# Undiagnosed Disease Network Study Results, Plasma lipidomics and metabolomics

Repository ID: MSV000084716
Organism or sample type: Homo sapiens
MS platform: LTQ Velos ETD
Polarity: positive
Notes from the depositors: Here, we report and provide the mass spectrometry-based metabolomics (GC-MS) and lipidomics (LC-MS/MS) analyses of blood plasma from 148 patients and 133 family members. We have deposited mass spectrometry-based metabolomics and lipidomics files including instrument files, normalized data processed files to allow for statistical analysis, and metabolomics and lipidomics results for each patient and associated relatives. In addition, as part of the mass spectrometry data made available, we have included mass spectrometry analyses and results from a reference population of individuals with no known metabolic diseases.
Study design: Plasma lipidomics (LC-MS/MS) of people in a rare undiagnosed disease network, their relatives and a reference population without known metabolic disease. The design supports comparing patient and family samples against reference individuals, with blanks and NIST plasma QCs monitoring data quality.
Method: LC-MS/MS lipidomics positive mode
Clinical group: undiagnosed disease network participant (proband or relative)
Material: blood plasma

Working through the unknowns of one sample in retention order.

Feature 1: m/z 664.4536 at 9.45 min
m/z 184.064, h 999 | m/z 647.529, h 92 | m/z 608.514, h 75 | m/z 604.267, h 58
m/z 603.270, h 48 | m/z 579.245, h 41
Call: Ion formula probably C34H67NO9P+. A better scan would help confirm this. Estimated probability 0.71.

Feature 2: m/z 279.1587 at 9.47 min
m/z 149.023, h 999, ann C8H5O3+ | m/z 95.085, h 48, ann C7H11+
Call: [M+H]+ of C16H22O4; a weak lead is Dibutyl phthalate, CCCCOC(=O)c1ccccc1C(=O)OCCCC or something close to it. Estimated probability 0.51.
Possible structures for C16H22O4 [M+H]+ (probability): 0.51 Dibutyl phthalate, CCCCOC(=O)c1ccccc1C(=O)OCCCC; 0.07 Diisobutyl phthalate, CC(C)COC(=O)c1ccccc1C(=O)OCC(C)C; 0.05 MEHP, CCCCC(CC)COC(=O)c1ccccc1C(=O)O; 0.37 other

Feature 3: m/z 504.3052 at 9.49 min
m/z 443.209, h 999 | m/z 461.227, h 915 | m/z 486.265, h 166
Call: Ion formula probably C23H48NNaO7P+. A better scan would help confirm this. Some main peaks are unassigned, so the spectrum may be mixed.

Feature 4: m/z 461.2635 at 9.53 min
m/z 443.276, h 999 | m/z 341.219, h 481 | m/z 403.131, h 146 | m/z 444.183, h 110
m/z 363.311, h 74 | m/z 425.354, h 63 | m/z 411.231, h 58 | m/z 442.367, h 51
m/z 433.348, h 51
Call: The ion is C21H43NaO7P+. A better scan would help confirm this. Some main peaks are unassigned, so the spectrum may be mixed.

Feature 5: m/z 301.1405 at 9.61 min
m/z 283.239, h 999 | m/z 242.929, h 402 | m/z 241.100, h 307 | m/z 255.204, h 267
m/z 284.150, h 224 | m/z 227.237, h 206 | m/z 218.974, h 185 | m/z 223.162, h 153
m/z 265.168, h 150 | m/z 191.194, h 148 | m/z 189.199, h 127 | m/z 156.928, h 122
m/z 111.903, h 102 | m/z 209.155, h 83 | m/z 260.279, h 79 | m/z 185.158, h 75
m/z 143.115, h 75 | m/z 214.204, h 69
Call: The ion is C16H22NaO4+. Another ion of the same compound would help confirm this. Some main peaks are unassigned, so the spectrum may be mixed.

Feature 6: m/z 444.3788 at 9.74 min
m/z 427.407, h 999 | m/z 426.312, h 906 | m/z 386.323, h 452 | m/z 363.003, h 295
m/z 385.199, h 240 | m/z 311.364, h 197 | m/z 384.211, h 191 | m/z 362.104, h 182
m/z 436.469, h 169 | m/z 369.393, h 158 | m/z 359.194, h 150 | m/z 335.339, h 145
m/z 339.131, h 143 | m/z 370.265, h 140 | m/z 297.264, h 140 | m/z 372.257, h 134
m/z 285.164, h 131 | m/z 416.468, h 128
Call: Likely siloxane background ion. A better scan would help confirm this. Estimated probability 0.93.

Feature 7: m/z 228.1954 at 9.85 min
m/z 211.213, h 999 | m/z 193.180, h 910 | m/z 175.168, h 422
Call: The ion is C13H26NO2+. A better scan would help confirm this. Some main peaks are unassigned, so the spectrum may be mixed.

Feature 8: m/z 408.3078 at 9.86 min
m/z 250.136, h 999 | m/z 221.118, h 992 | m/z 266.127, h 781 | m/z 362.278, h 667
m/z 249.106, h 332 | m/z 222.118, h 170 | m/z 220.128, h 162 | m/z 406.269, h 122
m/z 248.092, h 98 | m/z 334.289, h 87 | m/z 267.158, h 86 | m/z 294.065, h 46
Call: Ion formula probably C22H43NNaO4+. Another ion of the same compound would help confirm this. Some main peaks are unassigned, so the spectrum may be mixed.

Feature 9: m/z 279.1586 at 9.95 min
m/z 149.023, h 999, ann C8H5O3+ | m/z 95.085, h 54, ann C7H11+
Call: [M+H]+ of C16H22O4; a weak lead is Dibutyl phthalate, CCCCOC(=O)c1ccccc1C(=O)OCCCC or something close to it. Likely class: Benzene and substituted derivatives. Estimated probability 0.52.
Possible structures for C16H22O4 [M+H]+ (probability): 0.52 Dibutyl phthalate, CCCCOC(=O)c1ccccc1C(=O)OCCCC; 0.07 Diisobutyl phthalate, CC(C)COC(=O)c1ccccc1C(=O)OCC(C)C; 0.05 MEHP, CCCCC(CC)COC(=O)c1ccccc1C(=O)O; 0.36 other

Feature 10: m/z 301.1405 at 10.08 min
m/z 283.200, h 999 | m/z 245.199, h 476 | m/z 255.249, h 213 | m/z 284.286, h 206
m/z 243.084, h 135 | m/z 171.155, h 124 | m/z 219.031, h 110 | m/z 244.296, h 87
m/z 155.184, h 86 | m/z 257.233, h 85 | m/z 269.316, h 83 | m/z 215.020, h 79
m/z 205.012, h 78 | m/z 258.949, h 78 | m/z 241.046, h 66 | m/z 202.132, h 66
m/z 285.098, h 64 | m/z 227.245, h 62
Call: The ion is C16H22NaO4+. Another ion of the same compound would help confirm this. Some main peaks are unassigned, so the spectrum may be mixed.

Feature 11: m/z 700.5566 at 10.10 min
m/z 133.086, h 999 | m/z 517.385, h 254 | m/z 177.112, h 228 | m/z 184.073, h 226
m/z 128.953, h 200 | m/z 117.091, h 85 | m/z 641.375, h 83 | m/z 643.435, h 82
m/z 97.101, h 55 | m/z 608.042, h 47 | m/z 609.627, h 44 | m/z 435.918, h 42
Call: Fragments with one fitting formula: 133.086 C6H13O3+, 117.091 C6H13O2+, 97.101 C7H13+. Commonly read as 133.086 (polyethylene glycol unit), though other structures fit.

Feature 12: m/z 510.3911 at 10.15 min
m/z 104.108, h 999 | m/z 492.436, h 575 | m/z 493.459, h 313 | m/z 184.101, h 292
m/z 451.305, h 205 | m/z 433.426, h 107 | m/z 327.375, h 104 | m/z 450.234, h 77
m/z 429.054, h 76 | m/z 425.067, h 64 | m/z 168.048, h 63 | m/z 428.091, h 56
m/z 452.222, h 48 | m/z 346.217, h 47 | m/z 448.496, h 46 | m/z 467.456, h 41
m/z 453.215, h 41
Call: Ion formula probably C26H57NO6P+.

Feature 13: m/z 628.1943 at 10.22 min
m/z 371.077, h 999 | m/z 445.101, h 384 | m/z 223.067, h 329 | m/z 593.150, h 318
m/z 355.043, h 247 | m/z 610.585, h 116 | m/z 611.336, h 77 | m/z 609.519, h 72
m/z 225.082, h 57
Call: Likely siloxane background ion. A better scan would help confirm this. Estimated probability 0.93.

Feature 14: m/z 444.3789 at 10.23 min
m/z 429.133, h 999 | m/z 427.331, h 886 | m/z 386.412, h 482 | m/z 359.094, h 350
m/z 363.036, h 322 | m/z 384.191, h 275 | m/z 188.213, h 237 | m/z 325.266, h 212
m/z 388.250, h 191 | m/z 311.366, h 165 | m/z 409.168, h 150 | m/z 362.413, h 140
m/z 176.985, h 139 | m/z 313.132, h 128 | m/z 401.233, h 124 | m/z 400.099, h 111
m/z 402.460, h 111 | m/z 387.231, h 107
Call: Likely siloxane background ion. A better scan would help confirm this. Estimated probability 0.93.

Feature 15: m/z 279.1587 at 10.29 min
m/z 149.023, h 999, ann C8H5O3+ | m/z 220.970, h 53
Call: Likely formula C16H22O4 ([M+H]+, ion C16H23O4+). Estimated probability 0.95.
Possible structures for C16H22O4 [M+H]+ (probability): 0.30 Dibutyl phthalate, CCCCOC(=O)c1ccccc1C(=O)OCCCC; 0.11 Diisobutyl phthalate, CC(C)COC(=O)c1ccccc1C(=O)OCC(C)C; 0.08 MEHP, CCCCC(CC)COC(=O)c1ccccc1C(=O)O; 0.05 Octyl hydrogen phthalate, CCCCCCCCOC(=O)c1ccccc1C(=O)O; 0.46 other
